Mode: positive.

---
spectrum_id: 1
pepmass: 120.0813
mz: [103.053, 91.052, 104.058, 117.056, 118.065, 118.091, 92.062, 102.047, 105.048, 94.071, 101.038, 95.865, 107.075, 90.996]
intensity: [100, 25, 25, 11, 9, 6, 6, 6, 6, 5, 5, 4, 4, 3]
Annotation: Composition C8H10N+; not identified further. This scan alone may not settle the call. (p = 0.90). Elutes at 0.5 min.
Peak formulas, by exact mass: 103.053 C8H7+ (NH3 lost)

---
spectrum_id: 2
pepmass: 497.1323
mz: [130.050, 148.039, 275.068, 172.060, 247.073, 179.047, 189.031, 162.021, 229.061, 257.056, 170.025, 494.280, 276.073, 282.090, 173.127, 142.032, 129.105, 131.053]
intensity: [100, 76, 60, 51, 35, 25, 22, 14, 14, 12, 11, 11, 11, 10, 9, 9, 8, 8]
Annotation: Likely formula C20H24N4O9S ([M+H]+, ion C20H25N4O9S+). Class: Carboxylic acids and derivatives. (p = 0.79). Elutes at 3.4 min.
Structure candidates for C20H24N4O9S [M+H]+, most likely first: CC(=O)NC(CCC(=O)NC(CSC(=O)c1ccccc1NC=O)C(=O)NCC(=O)O)C(=O)O (in silico) (0.10) | other (0.90)
Peak formulas, by exact mass: 130.050 C5H8NO3+ | 142.032 C6H8NOS+ | 148.039 C8H6NO2+ | 162.021 C5H8NO3S+ | 170.025 C5H6N4OS+• | 172.060 C7H10NO4+ | 282.090 C12H16N3O3S+

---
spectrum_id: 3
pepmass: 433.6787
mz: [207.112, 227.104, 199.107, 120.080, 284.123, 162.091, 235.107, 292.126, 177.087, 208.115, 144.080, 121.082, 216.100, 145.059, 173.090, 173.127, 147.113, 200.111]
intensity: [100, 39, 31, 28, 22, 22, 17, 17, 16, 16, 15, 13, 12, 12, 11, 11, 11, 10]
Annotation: Fragments with one fitting formula: 144.080 C10H10N+, 120.080 C8H10N+. Possible markers: 120.080 (phenylalanine immonium). Elutes at 3.0 min.

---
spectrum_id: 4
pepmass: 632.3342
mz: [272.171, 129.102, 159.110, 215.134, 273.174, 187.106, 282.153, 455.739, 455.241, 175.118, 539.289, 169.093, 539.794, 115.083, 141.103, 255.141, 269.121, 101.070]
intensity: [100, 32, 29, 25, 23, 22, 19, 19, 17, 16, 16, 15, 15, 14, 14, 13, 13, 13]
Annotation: Fragments with one fitting formula: 141.103 C7H13N2O+, 129.102 C6H13N2O+, 101.070 C4H9N2O+. Elutes at 3.5 min.

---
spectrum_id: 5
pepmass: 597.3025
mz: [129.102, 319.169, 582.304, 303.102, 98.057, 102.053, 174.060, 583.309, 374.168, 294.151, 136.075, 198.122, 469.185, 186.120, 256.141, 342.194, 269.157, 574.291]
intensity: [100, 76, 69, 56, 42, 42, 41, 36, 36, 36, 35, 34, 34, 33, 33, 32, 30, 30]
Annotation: Fragments with one fitting formula: 136.075 C8H10NO+, 129.102 C6H13N2O+. Possible markers: 136.075 (tyrosine immonium). Elutes at 3.2 min.

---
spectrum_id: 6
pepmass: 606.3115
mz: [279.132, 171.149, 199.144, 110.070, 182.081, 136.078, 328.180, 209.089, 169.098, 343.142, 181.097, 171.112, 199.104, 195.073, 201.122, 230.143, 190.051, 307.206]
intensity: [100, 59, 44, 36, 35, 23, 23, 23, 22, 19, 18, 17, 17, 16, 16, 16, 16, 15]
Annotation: Best ion formula, uncertain: C29H44N5O9+. (p = 0.54). Elutes at 3.1 min.
Peak formulas, by exact mass: 110.070 C5H8N3+ | 171.112 C8H15N2O2+ | 171.149 C9H19N2O+ | 181.097 C9H13N2O2+ | 182.081 C9H12NO3+ | 199.144 C10H19N2O2+ | 201.122 C9H17N2O3+ | 279.132 C14H19N2O4+ | 307.206 C22H27O+

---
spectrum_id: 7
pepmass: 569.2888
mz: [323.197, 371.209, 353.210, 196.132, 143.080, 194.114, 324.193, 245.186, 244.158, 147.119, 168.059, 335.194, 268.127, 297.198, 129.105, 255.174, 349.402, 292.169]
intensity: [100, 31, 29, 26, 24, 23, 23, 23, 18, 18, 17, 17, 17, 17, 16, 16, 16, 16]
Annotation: Neutral losses: C12H20O10 to 245.186. Fragments with one fitting formula: 143.080 C6H11N2O2+. Elutes at 2.4 min.

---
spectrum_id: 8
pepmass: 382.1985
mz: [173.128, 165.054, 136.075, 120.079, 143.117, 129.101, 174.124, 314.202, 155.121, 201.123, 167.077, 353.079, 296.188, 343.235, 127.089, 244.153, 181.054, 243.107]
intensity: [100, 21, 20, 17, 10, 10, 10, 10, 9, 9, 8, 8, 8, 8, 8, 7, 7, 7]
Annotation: Likely formula C18H27N3O6 ([M+H]+, ion C18H28N3O6+). This scan alone may not settle the call. (p = 0.73). Elutes at 2.7 min.
Structure candidates for C18H27N3O6 [M+H]+, most likely first: Ser-Leu-Tyr, CC(C)CC(NC(=O)C(N)CO)C(=O)NC(Cc1ccc(O)cc1)C(=O)O (0.12) | CC(C)CC(NC(=O)C(O)CN)C(=O)NC(Cc1ccc(O)cc1)C(=O)O (0.06) | Ser-Ile-Tyr, CCC(C)C(NC(=O)C(N)CO)C(=O)NC(Cc1ccc(O)cc1)C(=O)O (0.06) | Leu-Ser-Tyr, CC(C)CC(N)C(=O)NC(CO)C(=O)NC(Cc1ccc(O)cc1)C(=O)O (0.06) | Thr-Val-Tyr, CC(C)C(NC(=O)C(N)C(C)O)C(=O)NC(Cc1ccc(O)cc1)C(=O)O (0.05) | other (0.65)
Peak formulas, by exact mass: 129.101 C6H13N2O+ | 136.075 C8H10NO+ | 143.117 C7H15N2O+ | 165.054 C9H9O3+ | 173.128 C8H17N2O2+ | 174.124 C7H16N3O2+ | 201.123 C9H17N2O3+ | 244.153 C12H22NO4+

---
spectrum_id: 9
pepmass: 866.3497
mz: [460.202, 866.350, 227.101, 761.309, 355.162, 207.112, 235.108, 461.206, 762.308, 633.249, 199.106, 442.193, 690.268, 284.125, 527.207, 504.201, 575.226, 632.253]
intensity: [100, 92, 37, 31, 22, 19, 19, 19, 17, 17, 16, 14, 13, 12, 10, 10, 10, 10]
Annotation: Best ion formula, uncertain: C36H52N9O16+. (p = 0.65). Elutes at 2.8 min.
Peak formulas, by exact mass: 199.106 C9H15N2O3+ | 207.112 C11H15N2O2+ | 235.108 C12H15N2O3+ | 761.309 C33H45N8O13+ | 762.308 C34H46N6O14+• | 866.350 precursor

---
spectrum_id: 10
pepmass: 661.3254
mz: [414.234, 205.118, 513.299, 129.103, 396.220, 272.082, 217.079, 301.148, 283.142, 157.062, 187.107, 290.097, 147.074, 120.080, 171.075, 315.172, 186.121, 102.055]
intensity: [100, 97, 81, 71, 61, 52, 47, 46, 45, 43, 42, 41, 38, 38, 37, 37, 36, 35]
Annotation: Fragments with one fitting formula: 171.075 C7H11N2O3+, 120.080 C8H10N+, 102.055 C4H8NO2+. Possible markers: 120.080 (phenylalanine immonium). Elutes at 3.3 min.

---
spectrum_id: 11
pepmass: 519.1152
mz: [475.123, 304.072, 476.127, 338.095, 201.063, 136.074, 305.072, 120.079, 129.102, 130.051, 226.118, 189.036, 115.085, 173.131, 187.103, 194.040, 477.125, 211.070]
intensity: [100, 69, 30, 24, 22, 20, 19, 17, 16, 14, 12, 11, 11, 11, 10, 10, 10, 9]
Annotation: Likely formula C20H24N4O9S ([M+Na]+, ion C20H24N4NaO9S+). Class: Carboxylic acids and derivatives. This ion alone may not settle the call. (p = 0.75). Elutes at 3.4 min.
Peak formulas, by exact mass: 120.079 C6H11NNa+ | 129.102 C6H13N2O+ | 130.051 C8H6N2+• | 136.074 C6H8N4+• | 194.040 C4H8N3O6+ | 201.063 C9H10N2NaO2+ | 211.070 C9H11N2O4+ | 226.118 C10H16N3O3+ | 475.123 C19H24N4NaO7S+ (CO2 lost)

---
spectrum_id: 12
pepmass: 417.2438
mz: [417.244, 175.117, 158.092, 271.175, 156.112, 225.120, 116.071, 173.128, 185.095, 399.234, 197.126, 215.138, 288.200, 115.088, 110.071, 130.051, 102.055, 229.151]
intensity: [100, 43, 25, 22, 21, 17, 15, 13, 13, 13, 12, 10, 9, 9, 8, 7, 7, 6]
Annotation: Best ion formula, uncertain: C17H33N6O6+. (p = 0.59). Elutes at 0.8 min.
Structure candidates for C17H32N6O6 [M+H]+, most likely first: glutamylisoleucylarginine, CCC(C)C(NC(=O)C(N)CCC(=O)O)C(=O)NC(CCCN=C(N)N)C(=O)O (0.23) | CC(C)CC(NC(=O)CCC(N)C(=O)O)C(=O)NC(CCCN=C(N)N)C(=O)O (0.11) | glutamylleucylarginine, CC(C)CC(NC(=O)C(N)CCC(=O)O)C(=O)NC(CCCN=C(N)N)C(=O)O (0.03) | other (0.63)
Peak formulas, by exact mass: 102.055 C4H8NO2+ | 110.071 C5H8N3+ | 116.071 C5H10NO2+ | 130.051 C8H6N2+• | 156.112 C7H14N3O+ | 158.092 C6H12N3O2+ | 173.128 C8H17N2O2+ | 185.095 C13H13O+ | 197.126 C8H15N5O+• | 215.138 C10H19N2O3+ | 271.175 C12H23N4O3+ | 399.234 C17H31N6O5+ (H2O lost) | 417.244 precursor

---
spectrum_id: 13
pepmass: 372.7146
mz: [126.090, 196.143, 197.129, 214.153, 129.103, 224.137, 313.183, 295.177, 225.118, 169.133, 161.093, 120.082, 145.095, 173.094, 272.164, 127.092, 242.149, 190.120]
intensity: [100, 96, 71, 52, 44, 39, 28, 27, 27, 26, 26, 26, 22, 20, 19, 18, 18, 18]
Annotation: Fragments with one fitting formula: 169.133 C9H17N2O+. Elutes at 2.7 min.

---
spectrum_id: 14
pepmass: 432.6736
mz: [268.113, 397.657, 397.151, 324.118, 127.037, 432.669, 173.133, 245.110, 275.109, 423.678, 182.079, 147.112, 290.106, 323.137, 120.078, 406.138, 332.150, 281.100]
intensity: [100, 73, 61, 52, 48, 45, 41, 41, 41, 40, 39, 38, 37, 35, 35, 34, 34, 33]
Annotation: Fragments with one fitting formula: 147.112 C6H15N2O2+. Elutes at 2.8 min.

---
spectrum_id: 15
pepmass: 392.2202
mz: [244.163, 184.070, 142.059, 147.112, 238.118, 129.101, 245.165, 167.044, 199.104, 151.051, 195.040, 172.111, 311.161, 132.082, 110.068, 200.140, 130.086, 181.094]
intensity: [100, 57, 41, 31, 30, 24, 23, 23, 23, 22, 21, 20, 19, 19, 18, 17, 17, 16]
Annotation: Fragments with one fitting formula: 147.112 C6H15N2O2+, 130.086 C6H12NO2+. Elutes at 2.0 min.

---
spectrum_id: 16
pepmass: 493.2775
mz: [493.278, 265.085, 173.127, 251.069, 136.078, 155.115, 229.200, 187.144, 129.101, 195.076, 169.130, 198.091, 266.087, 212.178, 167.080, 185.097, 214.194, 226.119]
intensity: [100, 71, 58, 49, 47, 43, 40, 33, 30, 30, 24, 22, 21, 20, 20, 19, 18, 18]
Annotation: Best ion formula, uncertain: C28H37N4O4+. This scan alone may not settle the call. (p = 0.68). Elutes at 3.3 min.
Structure candidates for C28H36N4O4 [M+H]+, most likely first: O=C1C2c3cc(ccc3OC2c2ccc(O)cc2)C2CC(O)=NCCCN1CCCCNCCCN2 (0.22) | O=C1CC2NCCCNCCCCN(CCCN1)C(=O)C=Cc1ccc(O)c(c1)Oc1ccc2cc1 (0.07) | O=C1CC2NCCCNCCCCN(CCCN1)C(=O)C1c3c(cccc32)OC1c1ccc(O)cc1 (0.07) | O=C1CC2NCCCCNCCCN(CCCN1)C(=O)C1c3cc2ccc3OC1c1ccc(O)cc1 (0.04) | other (0.60)
Peak formulas, by exact mass: 129.101 C6H13N2O+ | 167.080 C8H11N2O2+ | 187.144 C9H19N2O2+ | 195.076 C9H11N2O3+ | 198.091 C13H12NO+ | 229.200 C11H25N4O+ | 251.069 C16H11O3+ | 265.085 C17H13O3+ | 493.278 precursor

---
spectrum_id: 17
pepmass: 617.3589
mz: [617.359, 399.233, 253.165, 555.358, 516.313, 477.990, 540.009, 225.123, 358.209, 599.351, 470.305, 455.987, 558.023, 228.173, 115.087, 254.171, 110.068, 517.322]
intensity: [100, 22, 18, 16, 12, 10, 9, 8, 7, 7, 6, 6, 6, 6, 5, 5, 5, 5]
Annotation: Best ion formula, uncertain: C26H49N8O9+. (p = 0.68). Elutes at 3.2 min.
Peak formulas, by exact mass: 115.087 C5H11N2O+ | 225.123 C11H17N2O3+ | 228.173 C16H22N+ | 516.313 C22H42N7O7+ | 555.358 C25H47N8O6+ (CH2O3 lost) | 599.351 C26H47N8O8+ (H2O lost) | 617.359 precursor

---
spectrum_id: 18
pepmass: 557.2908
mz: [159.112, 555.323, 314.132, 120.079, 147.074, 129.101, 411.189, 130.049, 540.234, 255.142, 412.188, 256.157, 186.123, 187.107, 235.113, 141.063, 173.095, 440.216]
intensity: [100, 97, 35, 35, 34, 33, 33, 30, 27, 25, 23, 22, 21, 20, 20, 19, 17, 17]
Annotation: Fragments with one fitting formula: 130.049 C5H8NO3+. Elutes at 3.0 min.

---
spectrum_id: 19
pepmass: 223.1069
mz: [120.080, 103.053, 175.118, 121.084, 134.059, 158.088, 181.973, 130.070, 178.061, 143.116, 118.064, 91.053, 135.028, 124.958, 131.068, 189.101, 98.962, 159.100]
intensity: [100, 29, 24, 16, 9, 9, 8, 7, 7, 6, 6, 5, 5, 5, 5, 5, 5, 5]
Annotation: Likely formula C11H14N2O3 ([M+H]+, ion C11H15N2O3+). (p = 0.80). Elutes at 0.7 min.
Peak formulas, by exact mass: 103.053 C8H7+ | 118.064 C8H8N+ | 120.080 C8H10N+ | 134.059 C8H8NO+ (C3H7NO2 lost)

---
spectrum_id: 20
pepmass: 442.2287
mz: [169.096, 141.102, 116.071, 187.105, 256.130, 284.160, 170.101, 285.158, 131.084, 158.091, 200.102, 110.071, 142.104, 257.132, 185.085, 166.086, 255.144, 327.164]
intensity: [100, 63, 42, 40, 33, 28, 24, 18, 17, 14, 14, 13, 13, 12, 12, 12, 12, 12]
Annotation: Likely formula C19H31N5O7 ([M+H]+, ion C19H32N5O7+). Class: Polypeptides. This scan alone may not settle the call. (p = 0.85). Elutes at 0.6 min.
Structure candidates for C19H31N5O7 [M+H]+, most likely first: CC(N)C(=O)NC(CO)C(=O)N1CCCC1C(=O)NC(C)C(=O)N1CCCC1C(=O)O (in silico) (0.09) | CC(NC(=O)C1CCCN1C(=O)C(C)NC(=O)C(N)CO)C(=O)N1CCCC1C(=O)O (in silico) (0.05) | other (0.86)
Peak formulas, by exact mass: 110.071 C5H8N3+ | 116.071 C5H10NO2+ | 131.084 C10H11+ | 141.102 C7H13N2O+ | 158.091 C6H12N3O2+ | 166.086 C9H12NO2+ | 169.096 C8H13N2O2+ | 200.102 C8H14N3O3+ | 284.160 C13H22N3O4+ | 285.158 C17H21N2O2+ | 327.164 C14H23N4O5+

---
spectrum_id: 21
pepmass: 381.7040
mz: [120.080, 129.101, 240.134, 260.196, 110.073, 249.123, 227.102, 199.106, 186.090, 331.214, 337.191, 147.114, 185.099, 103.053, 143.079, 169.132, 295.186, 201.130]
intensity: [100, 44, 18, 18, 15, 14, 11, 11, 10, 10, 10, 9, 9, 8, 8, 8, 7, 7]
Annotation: Fragments with one fitting formula: 120.080 C8H10N+, 103.053 C8H7+. Possible markers: 120.080 (phenylalanine immonium). Elutes at 3.5 min.

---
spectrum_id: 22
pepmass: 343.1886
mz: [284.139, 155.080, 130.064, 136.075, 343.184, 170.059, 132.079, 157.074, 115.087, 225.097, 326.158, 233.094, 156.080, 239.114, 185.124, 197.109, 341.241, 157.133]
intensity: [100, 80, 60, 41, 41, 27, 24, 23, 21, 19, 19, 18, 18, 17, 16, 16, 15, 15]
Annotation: Fragments with one fitting formula: 156.080 C11H10N+, 132.079 C9H10N+. Elutes at 1.0 min.

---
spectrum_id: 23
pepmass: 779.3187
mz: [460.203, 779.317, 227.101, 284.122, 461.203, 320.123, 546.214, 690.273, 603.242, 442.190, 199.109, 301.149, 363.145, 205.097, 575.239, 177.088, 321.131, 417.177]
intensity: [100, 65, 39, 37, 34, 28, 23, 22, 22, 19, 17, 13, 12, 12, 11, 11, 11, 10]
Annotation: Best ion formula, uncertain: C33H47N8O14+. (p = 0.69). Elutes at 2.7 min.
Structure candidates for C33H46N8O14 [M+H]+, most likely first: CC(NC(=O)C(CO)NC(=O)CNC(=O)C(CCC(=O)O)NC(=O)C1CCCN1C(=O)C(CC(=O)O)NC(=O)CNC(=O)C(N)Cc1ccccc1)C(=O)O (in silico) (0.15) | other (0.85)
Peak formulas, by exact mass: 177.088 C7H9N6+ | 199.109 C12H13N3+• | 205.097 C11H13N2O2+ | 284.122 C12H18N3O5+ | 690.273 C30H40N7O12+ (C3H7NO2 lost) | 779.317 precursor

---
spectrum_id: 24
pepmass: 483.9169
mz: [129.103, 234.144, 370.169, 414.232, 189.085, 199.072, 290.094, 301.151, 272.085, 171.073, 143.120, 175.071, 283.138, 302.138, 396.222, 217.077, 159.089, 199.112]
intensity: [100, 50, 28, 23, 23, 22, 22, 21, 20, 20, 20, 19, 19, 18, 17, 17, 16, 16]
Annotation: Unknown. Elutes at 3.0 min.

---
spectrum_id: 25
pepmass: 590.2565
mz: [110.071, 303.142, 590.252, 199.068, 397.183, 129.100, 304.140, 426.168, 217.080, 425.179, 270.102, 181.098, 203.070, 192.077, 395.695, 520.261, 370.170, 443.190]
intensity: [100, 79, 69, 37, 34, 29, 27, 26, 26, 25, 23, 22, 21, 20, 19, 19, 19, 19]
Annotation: Likely formula C26H35N7O9 ([M+H]+, ion C26H36N7O9+). Class: Polypeptides. This scan alone may not settle the call. (p = 0.88). Elutes at 2.8 min.
Structure candidates for C26H35N7O9 [M+H]+, most likely first: CC(NC(=O)C(CO)NC(=O)C(N)CCC(=O)O)C(=O)NC(Cc1cnc[nH]1)C(=O)NC(Cc1ccccc1)C(=O)O (in silico) (0.17) | other (0.83)
Peak formulas, by exact mass: 110.071 C5H8N3+ | 192.077 C9H10N3O2+ | 203.070 C12H11O3+ | 217.080 C8H13N2O5+ | 303.142 C14H23O7+ | 304.140 C14H18N5O3+ | 370.170 C15H24N5O6+ | 426.168 C25H22N4O3+• | 520.261 C24H36N6O7+• | 590.252 precursor

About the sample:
Species: Mus musculus
Mass spectrometer: maXis
Preparation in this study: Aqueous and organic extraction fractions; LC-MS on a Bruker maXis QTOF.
Extract: aqueous
Study: Mouse dataset
MassIVE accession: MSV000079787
